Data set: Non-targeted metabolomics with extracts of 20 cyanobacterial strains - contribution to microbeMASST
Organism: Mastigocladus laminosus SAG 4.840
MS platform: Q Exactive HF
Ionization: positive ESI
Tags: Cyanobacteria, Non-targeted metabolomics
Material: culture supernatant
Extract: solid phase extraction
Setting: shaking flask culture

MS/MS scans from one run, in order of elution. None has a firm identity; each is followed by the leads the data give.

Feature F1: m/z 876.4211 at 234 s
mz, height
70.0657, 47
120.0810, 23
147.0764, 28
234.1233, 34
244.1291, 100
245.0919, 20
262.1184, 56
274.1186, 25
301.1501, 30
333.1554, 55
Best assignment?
Low-mass fragments fit 147.0764 C5H11N2O3+, 120.0810 C8H10N+, 70.0657 C4H8N+. Often a marker: 120.0810 (phenylalanine immonium), 70.0657 (proline immonium); isomers are possible. No formula scored well. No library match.

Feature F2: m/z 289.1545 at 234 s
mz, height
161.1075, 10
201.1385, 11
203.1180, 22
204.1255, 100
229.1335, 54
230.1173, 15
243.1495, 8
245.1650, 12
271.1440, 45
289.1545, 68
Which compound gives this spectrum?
C16H21N2O3+; most likely C16H20N2O3 as [M+H]+. No structure assigned.
Peak formulas, by exact mass: m/z 161.1075 C10H13N2+ loss of C6H8O3; m/z 201.1385 C13H17N2+ loss of C3H4O3; m/z 203.1180 C12H15N2O+ loss of C4H6O2; m/z 204.1255 C12H16N2O+•; m/z 229.1335 C14H17N2O+ loss of C2H4O2; m/z 230.1173 C14H16NO2+ loss of C2H5NO; m/z 243.1495 C15H19N2O+ loss of CH2O2; m/z 245.1650 C15H21N2O+ loss of CO2; m/z 271.1440 C16H19N2O2+ loss of H2O; m/z 289.1545 precursor

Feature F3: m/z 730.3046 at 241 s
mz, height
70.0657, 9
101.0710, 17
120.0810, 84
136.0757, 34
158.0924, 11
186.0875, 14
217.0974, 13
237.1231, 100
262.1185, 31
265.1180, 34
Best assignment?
Low-mass fragments fit 158.0924 C6H12N3O2+, 136.0757 C8H10NO+, 120.0810 C8H10N+, 101.0710 C4H9N2O+, 70.0657 C4H8N+. Often a marker: 136.0757 (tyrosine immonium), 120.0810 (phenylalanine immonium); isomers are possible. No formula scored well. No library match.
